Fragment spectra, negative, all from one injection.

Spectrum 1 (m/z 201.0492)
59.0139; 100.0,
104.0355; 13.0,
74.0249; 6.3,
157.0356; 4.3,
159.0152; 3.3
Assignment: Not annotated. The spectrum may be mixed. Observed at 280 s. CE 40.

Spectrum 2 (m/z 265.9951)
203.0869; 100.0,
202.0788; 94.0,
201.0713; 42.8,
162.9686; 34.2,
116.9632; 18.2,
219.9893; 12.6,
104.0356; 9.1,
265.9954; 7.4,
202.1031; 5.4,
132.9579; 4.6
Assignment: Mass differences fit CH2O2 to 219.9893. Observed at 279 s. CE 40.

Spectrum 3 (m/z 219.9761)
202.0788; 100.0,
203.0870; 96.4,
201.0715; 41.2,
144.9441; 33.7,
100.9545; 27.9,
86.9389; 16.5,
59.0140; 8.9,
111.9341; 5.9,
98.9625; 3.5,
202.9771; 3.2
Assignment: Mass differences fit C2H5NO2 to 144.9441. Observed at 279 s. CE 40.

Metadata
Instrument: Thermo Orbitrap Exploris 120
Run details: run type: pooled QC; material: Colon; chromatography: HILIC; Atlantis Premier BEH Z-HILIC Column (2.1 × 100 mm, 1.7 μm)
Data set: Metabolic Flux Analysis of Glycolysis and the Pentose Phosphate Pathway Using U-¹³C-Glucose Stable Isotope Tracing in WT type and TIGAR-knockout HIEC-6 cells
